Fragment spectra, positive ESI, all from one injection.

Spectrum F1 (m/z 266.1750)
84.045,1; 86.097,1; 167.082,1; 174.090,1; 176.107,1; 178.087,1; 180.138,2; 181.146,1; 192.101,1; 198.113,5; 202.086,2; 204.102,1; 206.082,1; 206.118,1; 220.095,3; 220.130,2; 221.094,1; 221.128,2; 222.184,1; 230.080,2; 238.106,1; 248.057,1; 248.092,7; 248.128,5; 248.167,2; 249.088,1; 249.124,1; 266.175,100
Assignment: Composition C15H24NO3+; not identified further. RT = 147 s

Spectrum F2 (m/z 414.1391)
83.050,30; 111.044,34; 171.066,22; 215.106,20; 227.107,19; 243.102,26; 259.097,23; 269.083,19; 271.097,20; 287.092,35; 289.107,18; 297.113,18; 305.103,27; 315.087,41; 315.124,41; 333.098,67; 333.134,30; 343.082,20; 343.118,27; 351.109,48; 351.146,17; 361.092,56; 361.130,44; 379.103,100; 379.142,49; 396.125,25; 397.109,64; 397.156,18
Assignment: Ion C18H24NO10+, likely [M+NH4]+ of C18H20O10; structure open. Estimated probability 0.89. RT = 158 s.
Peaks:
m/z 379.103 C18H19O9+ (loss of H2O + NH3)
m/z 351.109 C17H19O8+ (loss of CH5NO2)
m/z 343.082 C18H15O7+ (loss of H9NO3)
m/z 333.098 C17H17O7+ (loss of CH7NO3)
m/z 315.087 C17H15O6+ (loss of CH9NO4)
m/z 305.103 C16H17O6+
m/z 287.092 C16H15O5+
m/z 271.097 C16H15O4+
m/z 259.097 C15H15O4+
m/z 243.102 C15H15O3+
m/z 227.107 C15H15O2+
m/z 215.106 C14H15O2+
m/z 171.066 C8H11O4+
m/z 111.044 C6H7O2+
m/z 83.050 C5H7O+

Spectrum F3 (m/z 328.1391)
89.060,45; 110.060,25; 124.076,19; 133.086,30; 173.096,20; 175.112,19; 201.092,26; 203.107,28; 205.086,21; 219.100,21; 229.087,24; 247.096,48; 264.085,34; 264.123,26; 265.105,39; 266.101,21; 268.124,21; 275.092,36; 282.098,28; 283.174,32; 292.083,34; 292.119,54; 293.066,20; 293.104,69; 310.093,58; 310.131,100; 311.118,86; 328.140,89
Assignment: Composition C15H22NO7+; not identified further. RT = 154 s

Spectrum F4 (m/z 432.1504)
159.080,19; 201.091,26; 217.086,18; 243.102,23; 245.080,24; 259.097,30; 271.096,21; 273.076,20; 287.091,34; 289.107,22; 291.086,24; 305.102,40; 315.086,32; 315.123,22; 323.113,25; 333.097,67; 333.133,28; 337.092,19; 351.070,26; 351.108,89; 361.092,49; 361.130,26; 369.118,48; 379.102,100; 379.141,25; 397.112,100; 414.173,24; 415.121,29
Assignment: Ion C18H26NO11+, likely [M+NH4]+ of C18H22O11; structure open. Estimated probability 0.89. RT = 140 s.
Peaks:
m/z 351.108 C17H19O8+ (loss of CH7NO3)
m/z 333.097 C17H17O7+ (loss of CH9NO4)
m/z 323.113 C16H19O7+
m/z 305.102 C16H17O6+
m/z 289.107 C16H17O5+
m/z 287.091 C16H15O5+
m/z 273.076 C15H13O5+
m/z 271.096 C16H15O4+
m/z 259.097 C15H15O4+
m/z 243.102 C15H15O3+
m/z 217.086 C13H13O3+
m/z 201.091 C13H13O2+
m/z 159.080 C11H11O+

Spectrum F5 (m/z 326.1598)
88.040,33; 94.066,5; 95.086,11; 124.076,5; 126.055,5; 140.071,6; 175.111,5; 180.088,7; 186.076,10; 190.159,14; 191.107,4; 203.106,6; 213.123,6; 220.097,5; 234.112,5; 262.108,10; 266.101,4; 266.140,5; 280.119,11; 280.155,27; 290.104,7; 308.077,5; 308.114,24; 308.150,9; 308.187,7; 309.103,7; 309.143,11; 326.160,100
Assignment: Ion C16H24NO6+, likely [M+H]+ of C16H23NO6; structure open. Likely class: Carboxylic acids and derivatives. Estimated probability 0.88. RT = 159 s.
Peaks:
m/z 326.160 C16H24NO6+ (precursor)
m/z 308.150 C16H22NO5+ (loss of H2O)
m/z 280.155 C15H22NO4+ (loss of CH2O2)
m/z 280.119 C14H18NO5+ (loss of C2H6O)
m/z 266.140 C14H20NO4+ (loss of C2H4O2)
m/z 262.108 C14H16NO4+ (loss of C2H8O2)
m/z 234.112 C13H16NO3+ (loss of C3H8O3)
m/z 220.097 C12H14NO3+
m/z 203.106 C13H15O2+
m/z 191.107 C12H15O2+
m/z 190.159 C13H20N+
m/z 186.076 C8H12NO4+
m/z 140.071 C7H10NO2+
m/z 126.055 C6H8NO2+
m/z 124.076 C7H10NO+
m/z 95.086 C7H11+
m/z 94.066 C6H8N+
m/z 88.040 C3H6NO2+

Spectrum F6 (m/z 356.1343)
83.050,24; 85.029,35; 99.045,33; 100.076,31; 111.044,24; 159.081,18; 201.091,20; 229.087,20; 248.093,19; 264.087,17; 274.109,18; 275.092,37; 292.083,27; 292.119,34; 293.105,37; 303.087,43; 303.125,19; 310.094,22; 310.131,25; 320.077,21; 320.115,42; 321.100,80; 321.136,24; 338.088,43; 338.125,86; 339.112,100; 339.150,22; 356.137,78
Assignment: Best ion formula, uncertain: C16H22NO8+. Estimated probability 0.53. RT = 139 s.
Peaks:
m/z 356.137 C16H22NO8+ (precursor)
m/z 338.125 C16H20NO7+ (loss of H2O)
m/z 320.115 C16H18NO6+ (loss of 2 H2O)
m/z 303.087 C16H15O6+ (loss of 2 H2O + NH3)
m/z 292.119 C15H18NO5+ (loss of CH2O2 + H2O)
m/z 292.083 C14H14NO6+ (loss of C2H8O2)
m/z 275.092 C15H15O5+ (loss of CH7NO3)
m/z 274.109 C15H16NO4+ (loss of CH6O4)
m/z 264.087 C13H14NO5+ (loss of C3H8O3)
m/z 248.093 C13H14NO4+
m/z 229.087 C14H13O3+
m/z 201.091 C13H13O2+
m/z 159.081 C11H11O+
m/z 111.044 C6H7O2+
m/z 100.076 C5H10NO+
m/z 99.045 C5H7O2+
m/z 85.029 C4H5O2+
m/z 83.050 C5H7O+

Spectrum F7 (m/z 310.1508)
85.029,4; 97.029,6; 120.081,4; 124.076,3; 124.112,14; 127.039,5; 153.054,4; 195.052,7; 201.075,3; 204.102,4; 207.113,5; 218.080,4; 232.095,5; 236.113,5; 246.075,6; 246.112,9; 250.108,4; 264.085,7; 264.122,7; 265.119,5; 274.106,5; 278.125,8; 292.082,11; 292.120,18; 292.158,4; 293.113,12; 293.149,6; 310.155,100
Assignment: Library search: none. No confident formula. Mass differences fit CH4O to 278.125. By mass alone: 97.029 C5H5O2+, 85.029 C4H5O2+. RT = 141 s

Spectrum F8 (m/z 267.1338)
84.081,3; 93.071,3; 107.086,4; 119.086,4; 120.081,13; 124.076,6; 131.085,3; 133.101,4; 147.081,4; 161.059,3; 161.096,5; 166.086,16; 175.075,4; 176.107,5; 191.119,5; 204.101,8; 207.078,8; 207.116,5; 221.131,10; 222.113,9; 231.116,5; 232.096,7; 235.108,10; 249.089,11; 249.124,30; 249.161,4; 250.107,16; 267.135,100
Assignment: Ion C13H19N2O4+, likely [M+H]+ of C13H18N2O4; structure open. Estimated probability 0.88. RT = 159 s.
Peaks:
m/z 267.135 C13H19N2O4+ (precursor)
m/z 249.124 C13H17N2O3+ (loss of H2O)
m/z 235.108 C12H15N2O3+ (loss of CH4O)
m/z 222.113 C12H16NO3+ (loss of CH3NO)
m/z 191.119 C11H15N2O+ (loss of C2H4O3)
m/z 176.107 C11H14NO+ (loss of C2H5NO3)
m/z 166.086 C9H12NO2+
m/z 161.096 C11H13O+
m/z 161.059 C10H9O2+
m/z 147.081 C10H11O+
m/z 131.085 C10H11+
m/z 124.076 C7H10NO+
m/z 120.081 C8H10N+
m/z 119.086 C9H11+
m/z 107.086 C8H11+
m/z 93.071 C7H9+
m/z 84.081 C5H10N+

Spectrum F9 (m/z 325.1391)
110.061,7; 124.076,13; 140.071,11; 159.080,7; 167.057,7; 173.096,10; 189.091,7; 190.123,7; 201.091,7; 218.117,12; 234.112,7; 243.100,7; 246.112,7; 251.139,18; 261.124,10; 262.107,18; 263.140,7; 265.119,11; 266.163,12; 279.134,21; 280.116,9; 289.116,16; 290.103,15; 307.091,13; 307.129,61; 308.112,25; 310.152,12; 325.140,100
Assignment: Ion C15H21N2O6+, likely [M+H]+ of C15H20N2O6; structure open. Estimated probability 0.71. RT = 158 s.
Peaks:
m/z 325.140 C15H21N2O6+ (precursor)
m/z 307.129 C15H19N2O5+ (loss of H2O)
m/z 290.103 C15H16NO5+ (loss of H2O + NH3)
m/z 265.119 C13H17N2O4+ (loss of C2H4O2)
m/z 263.140 C14H19N2O3+ (loss of CH2O3)
m/z 261.124 C14H17N2O3+ (loss of CH2O2 + H2O)
m/z 251.139 C13H19N2O3+ (loss of C2H2O3)
m/z 190.123 C12H16NO+
m/z 173.096 C12H13O+
m/z 159.080 C11H11O+
m/z 140.071 C7H10NO2+
m/z 124.076 C7H10NO+
m/z 110.061 C6H8NO+

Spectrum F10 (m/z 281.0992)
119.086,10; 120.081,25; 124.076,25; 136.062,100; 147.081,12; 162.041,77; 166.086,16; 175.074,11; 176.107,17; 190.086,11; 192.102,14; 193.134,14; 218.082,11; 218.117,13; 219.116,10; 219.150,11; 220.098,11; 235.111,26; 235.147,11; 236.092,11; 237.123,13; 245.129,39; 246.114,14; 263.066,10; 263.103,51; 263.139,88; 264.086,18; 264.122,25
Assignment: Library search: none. No confident formula. By mass alone: 162.041 C6H4N5O+, 136.062 C5H6N5+, 120.081 C8H10N+, 119.086 C9H11+. RT = 148 s

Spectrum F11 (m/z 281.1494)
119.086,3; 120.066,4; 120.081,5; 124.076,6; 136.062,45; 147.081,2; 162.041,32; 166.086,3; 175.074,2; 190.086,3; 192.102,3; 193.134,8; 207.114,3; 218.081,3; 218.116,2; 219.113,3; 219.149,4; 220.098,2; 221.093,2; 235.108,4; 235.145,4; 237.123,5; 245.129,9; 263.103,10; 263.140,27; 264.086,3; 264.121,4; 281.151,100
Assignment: Best ion formula, uncertain: C14H21N2O4+. RT = 144 s

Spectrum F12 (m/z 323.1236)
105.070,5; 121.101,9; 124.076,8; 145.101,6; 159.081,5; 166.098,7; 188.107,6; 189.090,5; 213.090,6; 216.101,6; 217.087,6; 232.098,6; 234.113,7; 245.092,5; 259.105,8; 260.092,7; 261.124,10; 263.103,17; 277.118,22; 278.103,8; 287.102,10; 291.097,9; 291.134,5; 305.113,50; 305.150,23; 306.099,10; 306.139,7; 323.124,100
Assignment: Composition C15H19N2O6+; not identified further. RT = 157 s

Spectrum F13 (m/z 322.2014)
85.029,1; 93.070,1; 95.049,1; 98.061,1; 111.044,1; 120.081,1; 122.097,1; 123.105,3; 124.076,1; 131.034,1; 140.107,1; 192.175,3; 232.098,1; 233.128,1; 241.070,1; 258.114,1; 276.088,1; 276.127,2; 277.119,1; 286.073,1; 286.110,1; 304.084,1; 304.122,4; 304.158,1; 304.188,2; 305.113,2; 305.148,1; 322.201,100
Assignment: Best ion formula, uncertain: C18H28NO4+. Estimated probability 0.76. RT = 142 s.
Peaks:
m/z 322.201 C18H28NO4+ (precursor)
m/z 192.175 C13H22N+
m/z 140.107 C8H14NO+
m/z 131.034 C5H7O4+
m/z 124.076 C7H10NO+
m/z 122.097 C8H12N+
m/z 120.081 C8H10N+
m/z 111.044 C6H7O2+
m/z 98.061 C5H8NO+
m/z 95.049 C6H7O+
m/z 93.070 C7H9+
m/z 85.029 C4H5O2+

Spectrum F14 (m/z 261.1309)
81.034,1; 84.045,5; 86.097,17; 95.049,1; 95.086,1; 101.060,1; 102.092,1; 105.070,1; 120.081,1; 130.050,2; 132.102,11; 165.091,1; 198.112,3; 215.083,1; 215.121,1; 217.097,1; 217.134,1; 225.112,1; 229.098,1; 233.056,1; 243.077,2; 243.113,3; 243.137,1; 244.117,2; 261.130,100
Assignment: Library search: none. No confident formula. By mass alone: 132.102 C6H14NO2+, 95.086 C7H11+, 86.097 C5H12N+, 84.045 C4H6NO+. RT = 146 s

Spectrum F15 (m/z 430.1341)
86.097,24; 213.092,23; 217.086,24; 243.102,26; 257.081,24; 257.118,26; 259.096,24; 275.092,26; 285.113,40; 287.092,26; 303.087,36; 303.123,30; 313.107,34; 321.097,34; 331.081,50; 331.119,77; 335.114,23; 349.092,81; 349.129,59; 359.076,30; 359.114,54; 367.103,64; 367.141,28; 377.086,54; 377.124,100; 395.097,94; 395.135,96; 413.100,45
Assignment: Composition C18H24NO11+; not identified further. RT = 157 s

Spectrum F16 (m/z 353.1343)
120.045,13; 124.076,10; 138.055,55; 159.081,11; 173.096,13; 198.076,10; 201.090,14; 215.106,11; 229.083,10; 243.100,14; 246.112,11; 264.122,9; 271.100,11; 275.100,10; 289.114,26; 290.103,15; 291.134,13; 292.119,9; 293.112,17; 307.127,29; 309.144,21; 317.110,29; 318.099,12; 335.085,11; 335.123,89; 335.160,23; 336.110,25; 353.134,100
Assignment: Best ion formula, uncertain: C16H21N2O7+. A better scan would help confirm this. RT = 159 s

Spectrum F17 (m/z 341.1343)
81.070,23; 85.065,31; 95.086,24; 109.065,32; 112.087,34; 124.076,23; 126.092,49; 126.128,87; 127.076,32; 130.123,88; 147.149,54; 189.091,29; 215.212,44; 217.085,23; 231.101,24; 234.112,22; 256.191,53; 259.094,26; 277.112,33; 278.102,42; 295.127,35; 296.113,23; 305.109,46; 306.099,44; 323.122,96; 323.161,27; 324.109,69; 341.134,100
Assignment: Composition C15H21N2O7+; not identified further. Another ion of the same compound would help confirm this. Estimated probability 0.95. RT = 152 s.
Peaks:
m/z 341.134 C15H21N2O7+ (precursor)
m/z 324.109 C15H18NO7+ (loss of NH3)
m/z 306.099 C15H16NO6+ (loss of H2O + NH3)
m/z 296.113 C14H18NO6+ (loss of CH3NO)
m/z 189.091 C12H13O2+
m/z 130.123 C7H16NO+
m/z 127.076 C7H11O2+
m/z 126.128 C8H16N+
m/z 126.092 C7H12NO+
m/z 124.076 C7H10NO+
m/z 109.065 C7H9O+
m/z 95.086 C7H11+
m/z 85.065 C5H9O+
m/z 81.070 C6H9+

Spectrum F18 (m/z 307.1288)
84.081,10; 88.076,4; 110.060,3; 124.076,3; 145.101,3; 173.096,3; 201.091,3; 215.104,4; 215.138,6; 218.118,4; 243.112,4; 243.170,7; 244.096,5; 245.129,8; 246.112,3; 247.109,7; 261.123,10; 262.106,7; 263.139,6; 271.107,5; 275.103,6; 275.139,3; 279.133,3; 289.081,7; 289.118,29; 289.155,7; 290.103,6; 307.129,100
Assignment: Composition C15H19N2O5+; not identified further. RT = 153 s

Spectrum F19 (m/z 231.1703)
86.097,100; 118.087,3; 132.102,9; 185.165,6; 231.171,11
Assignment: [M+H]+ of C11H22N2O3; a weak lead is H-Ile-Val-OH, CCC(C)C(N)C(=O)NC(C(=O)O)C(C)C or something close to it. Likely class: Carboxylic acids and derivatives. Estimated probability 0.51. RT = 145 s.
Peaks:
m/z 231.171 C11H23N2O3+ (precursor)
m/z 185.165 C10H21N2O+ (loss of CH2O2)
m/z 132.102 C6H14NO2+ (loss of C5H9NO)
m/z 86.097 C5H12N+
Candidates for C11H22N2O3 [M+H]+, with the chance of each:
H-Ile-Val-OH, CCC(C)C(N)C(=O)NC(C(=O)O)C(C)C, p=0.51
Leucylvaline, CC(C)CC(N)C(=O)NC(C(=O)O)C(C)C, p=0.06
other, p=0.43

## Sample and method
Source given for the study: environmental samples
Instrument: Q Exactive
Preparation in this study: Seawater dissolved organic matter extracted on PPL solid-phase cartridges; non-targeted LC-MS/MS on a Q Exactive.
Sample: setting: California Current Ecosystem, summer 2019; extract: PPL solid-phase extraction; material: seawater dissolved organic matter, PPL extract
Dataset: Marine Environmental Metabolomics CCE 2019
